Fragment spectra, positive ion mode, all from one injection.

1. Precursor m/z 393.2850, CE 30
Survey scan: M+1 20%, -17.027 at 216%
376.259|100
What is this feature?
Tentative composition C21H37N4O3+. Elutes at 43 s.
Ranked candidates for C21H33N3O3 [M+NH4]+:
- CC(C)(C)C(=O)Nc1cc(NC(=O)C(C)(C)C)cc(NC(=O)C(C)(C)C)c1 (0.45)
- other (0.55)
Peaks:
- 376.259: C21H34N3O3+ (loss of NH3)

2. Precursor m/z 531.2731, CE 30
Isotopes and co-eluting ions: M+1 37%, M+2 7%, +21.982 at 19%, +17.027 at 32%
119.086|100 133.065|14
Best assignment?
Ranked ion formulas (unconfirmed): C33H39O6+ (score 0.89, explains 100%). Top candidate: [M+H]+ of C33H38O6. Assuming C33H39O6+: peaks explained: 133.065 C9H9O+, 119.086 C9H11+. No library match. Elutes at 28 s.

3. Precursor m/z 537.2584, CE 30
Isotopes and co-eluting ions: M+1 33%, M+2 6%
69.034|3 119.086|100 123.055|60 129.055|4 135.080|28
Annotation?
Ranked ion formulas (unconfirmed): C30H37N2O7+ (score 0.80, explains 85%). Assuming C30H37N2O7+: peaks explained: 135.080 C9H11O+, 123.055 C6H7N2O+, 119.086 C9H11+. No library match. Elutes at 45 s.

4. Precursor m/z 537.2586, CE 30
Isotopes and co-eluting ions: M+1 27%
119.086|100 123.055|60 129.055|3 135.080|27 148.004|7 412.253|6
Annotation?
Fragments with one fitting formula: 135.080 C9H11O+, 123.055 C6H7N2O+, 119.086 C9H11+. No confident formula. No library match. Elutes at 38 s.

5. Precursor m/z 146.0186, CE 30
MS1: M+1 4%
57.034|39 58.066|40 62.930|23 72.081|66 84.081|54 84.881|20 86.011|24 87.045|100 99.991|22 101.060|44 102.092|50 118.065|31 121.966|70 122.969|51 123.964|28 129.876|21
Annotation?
No confident formula. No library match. Elutes at 27 s.

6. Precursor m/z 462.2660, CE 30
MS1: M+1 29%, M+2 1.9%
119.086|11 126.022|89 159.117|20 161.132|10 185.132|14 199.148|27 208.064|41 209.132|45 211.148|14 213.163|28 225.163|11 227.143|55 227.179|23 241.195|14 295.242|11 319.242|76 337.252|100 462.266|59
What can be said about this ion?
Tentative composition C26H40NO4S+. Elutes at 39 s.
Peaks:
- 119.086: C9H11+
- 126.022: C2H8NO3S+
- 159.117: C12H15+
- 161.132: C12H17+
- 185.132: C14H17+
- 199.148: C15H19+
- 208.064: C7H14NO4S+
- 209.132: C16H17+
- 211.148: C16H19+
- 213.163: C16H21+
- 225.163: C17H21+
- 227.143: C16H19O+
- 227.179: C17H23+
- 241.195: C18H25+
- 295.242: C22H31+ (loss of C4H9NO4S)
- 319.242: C24H31+ (loss of C2H9NO4S)
- 337.252: C24H33O+ (loss of C2H7NO3S)
- 462.266: precursor

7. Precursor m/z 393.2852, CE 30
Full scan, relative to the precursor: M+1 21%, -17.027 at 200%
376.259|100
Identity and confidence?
Tentative composition C21H37N4O3+. Elutes at 28 s.
Ranked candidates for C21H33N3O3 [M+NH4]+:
- CC(C)(C)C(=O)Nc1cc(NC(=O)C(C)(C)C)cc(NC(=O)C(C)(C)C)c1 (0.45)
- other (0.55)
Peaks:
- 376.259: C21H34N3O3+ (loss of NH3)

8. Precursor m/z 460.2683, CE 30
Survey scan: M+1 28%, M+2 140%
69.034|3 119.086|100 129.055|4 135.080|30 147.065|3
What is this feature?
Ranked ion formulas (unconfirmed): C26H38NO6+ (score 0.87, explains 87%). Assuming C26H38NO6+: peaks explained: 135.080 C9H11O+, 129.055 C6H9O3+, 119.086 C9H11+. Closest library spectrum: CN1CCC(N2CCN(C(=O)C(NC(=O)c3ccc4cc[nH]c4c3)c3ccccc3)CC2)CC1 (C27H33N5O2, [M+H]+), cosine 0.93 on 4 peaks; too weak to name it. Elutes at 39 s.

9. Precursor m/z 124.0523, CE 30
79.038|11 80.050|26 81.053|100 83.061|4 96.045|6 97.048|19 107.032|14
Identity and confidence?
Fragments with one fitting formula: 96.045 C5H6NO+, 80.050 C5H6N+. No confident formula. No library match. The spectrum may be mixed. Elutes at 41 s.

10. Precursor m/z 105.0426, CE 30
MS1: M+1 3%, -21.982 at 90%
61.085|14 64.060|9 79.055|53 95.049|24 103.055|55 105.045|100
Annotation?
No confident formula. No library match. Elutes at 38 s.

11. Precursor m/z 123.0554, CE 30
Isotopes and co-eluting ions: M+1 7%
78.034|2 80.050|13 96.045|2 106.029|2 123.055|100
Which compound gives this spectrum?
Likely Nicotinamide, NC(=O)c1cccnc1 or a close isomer (C6H6N2O, [M+H]+). Class: Pyridines and derivatives. Elutes at 44 s.
Ranked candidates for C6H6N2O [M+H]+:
- Nicotinamide, NC(=O)c1cccnc1 (0.22)
- other (0.78)
Peaks:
- 78.034: C5H4N+ (loss of CH3NO)
- 80.050: C5H6N+ (loss of HNCO)
- 96.045: C5H6NO+ (loss of HCN)
- 106.029: C6H4NO+ (loss of NH3)
- 123.055: precursor

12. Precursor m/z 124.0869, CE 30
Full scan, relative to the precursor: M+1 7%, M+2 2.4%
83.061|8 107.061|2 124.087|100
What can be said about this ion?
Composition C6H10N3+; not identified further. A better scan would help confirm this. Elutes at 26 s.
Peaks:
- 83.061: C4H7N2+ (loss of C2H3N)
- 107.061: C6H7N2+ (loss of NH3)
- 124.087: precursor

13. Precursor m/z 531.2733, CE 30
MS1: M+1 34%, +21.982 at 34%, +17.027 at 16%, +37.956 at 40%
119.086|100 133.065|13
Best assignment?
Ranked ion formulas (unconfirmed): C33H39O6+ (score 0.86, explains 94%). Top candidate: [M+H]+ of C33H38O6. Assuming C33H39O6+: fragments: 133.065 C9H9O+, 119.086 C9H11+. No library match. Elutes at 45 s.

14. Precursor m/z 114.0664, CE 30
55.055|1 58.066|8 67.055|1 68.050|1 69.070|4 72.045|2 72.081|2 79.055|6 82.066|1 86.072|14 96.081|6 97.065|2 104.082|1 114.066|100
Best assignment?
Tentatively Creatinine, CN1CC(=O)NC1=N or a related isomer (C4H7N3O, [M+H]+). Class: Carboxylic acids and derivatives. Elutes at 43 s.
Ranked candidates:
- Creatinine, CN1CC(=O)NC1=N as [M+H]+ (0.30)
- Creatine, CN(CC(=O)O)C(=N)N as [M+H-H2O]+ (0.06)
- other (0.64)
Peaks:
- 58.066: C3H8N+ (loss of CN2O)
- 72.045: C3H6NO+ (loss of CH2N2)
- 86.072: C3H8N3+ (loss of CO)
- 114.066: precursor

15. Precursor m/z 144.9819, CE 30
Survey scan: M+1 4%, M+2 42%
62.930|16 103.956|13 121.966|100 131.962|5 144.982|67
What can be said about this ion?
Likely inorganic or metal-containing ion. Elutes at 26 s.

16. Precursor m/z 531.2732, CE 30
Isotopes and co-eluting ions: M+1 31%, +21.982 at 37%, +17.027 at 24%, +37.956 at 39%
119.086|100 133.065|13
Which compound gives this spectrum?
Ranked ion formulas (unconfirmed): C33H39O6+ (score 0.89, explains 100%). Top candidate: [M+H]+ of C33H38O6. Assuming C33H39O6+: fragment formulas: 133.065 C9H9O+, 119.086 C9H11+. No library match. Elutes at 41 s.

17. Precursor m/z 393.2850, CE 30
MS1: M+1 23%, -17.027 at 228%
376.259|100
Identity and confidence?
Tentative composition C21H37N4O3+. Elutes at 35 s.
Ranked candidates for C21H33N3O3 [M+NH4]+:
- CC(C)(C)C(=O)Nc1cc(NC(=O)C(C)(C)C)cc(NC(=O)C(C)(C)C)c1 (0.45)
- other (0.55)
Peaks:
- 376.259: C21H34N3O3+ (loss of NH3)

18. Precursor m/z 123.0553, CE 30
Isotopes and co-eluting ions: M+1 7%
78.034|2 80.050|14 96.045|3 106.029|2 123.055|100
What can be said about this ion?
Likely Nicotinamide, NC(=O)c1cccnc1 or a close isomer (C6H6N2O, [M+H]+). Class: Pyridines and derivatives. Elutes at 40 s.
Ranked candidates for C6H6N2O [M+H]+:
- Nicotinamide, NC(=O)c1cccnc1 (0.22)
- other (0.78)
Peaks:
- 78.034: C5H4N+ (loss of CH3NO)
- 80.050: C5H6N+ (loss of HNCO)
- 96.045: C5H6NO+ (loss of HCN)
- 106.029: C6H4NO+ (loss of NH3)
- 123.055: precursor

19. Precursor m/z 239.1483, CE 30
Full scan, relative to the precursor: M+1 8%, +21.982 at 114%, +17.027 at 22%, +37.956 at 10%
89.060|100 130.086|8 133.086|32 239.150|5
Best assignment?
[M+H]+ of C10H22O6, probably pentaethylene glycol, OCCOCCOCCOCCOCCO. Class: Organooxygen compounds. Elutes at 41 s.
Ranked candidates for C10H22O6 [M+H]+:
- pentaethylene glycol, OCCOCCOCCOCCOCCO (0.90)
- other (0.10)
Peaks:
- 89.060: C4H9O2+ from *CCOCCO
- 133.086: C6H13O3+ from *CCOCCOCCO
- 239.150: precursor

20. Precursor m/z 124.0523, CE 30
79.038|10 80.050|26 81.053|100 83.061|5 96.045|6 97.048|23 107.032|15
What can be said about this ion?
Fragments with one fitting formula: 96.045 C5H6NO+, 80.050 C5H6N+. No confident formula. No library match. The spectrum may be mixed. Elutes at 44 s.

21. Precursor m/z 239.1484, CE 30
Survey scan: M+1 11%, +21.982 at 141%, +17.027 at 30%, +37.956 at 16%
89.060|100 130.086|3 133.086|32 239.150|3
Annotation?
[M+H]+ of C10H22O6, probably pentaethylene glycol, OCCOCCOCCOCCOCCO. Class: Organooxygen compounds. Elutes at 37 s.
Ranked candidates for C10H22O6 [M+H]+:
- pentaethylene glycol, OCCOCCOCCOCCOCCO (0.90)
- other (0.10)
Peaks:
- 89.060: C4H9O2+ from *CCOCCO
- 133.086: C6H13O3+ from *CCOCCOCCO
- 239.150: precursor

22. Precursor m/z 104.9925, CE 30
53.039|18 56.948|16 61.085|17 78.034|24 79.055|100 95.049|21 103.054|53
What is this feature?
No confident formula. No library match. The spectrum may be mixed. Elutes at 42 s.

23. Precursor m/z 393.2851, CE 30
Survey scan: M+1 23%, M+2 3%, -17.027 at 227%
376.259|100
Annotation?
Tentative composition C21H37N4O3+. Elutes at 39 s.
Ranked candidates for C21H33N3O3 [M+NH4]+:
- CC(C)(C)C(=O)Nc1cc(NC(=O)C(C)(C)C)cc(NC(=O)C(C)(C)C)c1 (0.45)
- other (0.55)
Peaks:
- 376.259: C21H34N3O3+ (loss of NH3)

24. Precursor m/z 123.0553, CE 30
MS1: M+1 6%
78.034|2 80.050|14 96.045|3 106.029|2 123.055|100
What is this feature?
Likely Nicotinamide, NC(=O)c1cccnc1 or a close isomer (C6H6N2O, [M+H]+). Class: Pyridines and derivatives. Elutes at 37 s.
Ranked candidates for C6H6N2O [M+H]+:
- Nicotinamide, NC(=O)c1cccnc1 (0.22)
- other (0.78)
Peaks:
- 78.034: C5H4N+ (loss of CH3NO)
- 80.050: C5H6N+ (loss of HNCO)
- 96.045: C5H6NO+ (loss of HCN)
- 106.029: C6H4NO+ (loss of NH3)
- 123.055: precursor

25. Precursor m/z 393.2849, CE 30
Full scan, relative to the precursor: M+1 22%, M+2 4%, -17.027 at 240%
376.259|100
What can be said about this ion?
Tentative composition C21H37N4O3+. Elutes at 46 s.
Ranked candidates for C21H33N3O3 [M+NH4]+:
- CC(C)(C)C(=O)Nc1cc(NC(=O)C(C)(C)C)cc(NC(=O)C(C)(C)C)c1 (0.45)
- other (0.55)
Peaks:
- 376.259: C21H34N3O3+ (loss of NH3)

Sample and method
Species: Mus musculus
MS platform: Thermo Q Exactive HF-X Orbitrap
Extract: acetonitrile/methanol/water 4/4/2
Genotype: hepatic Pptc7 knockout
Material: Liver
Treatment: fasting 18 h
Method: HILIC positive mode
This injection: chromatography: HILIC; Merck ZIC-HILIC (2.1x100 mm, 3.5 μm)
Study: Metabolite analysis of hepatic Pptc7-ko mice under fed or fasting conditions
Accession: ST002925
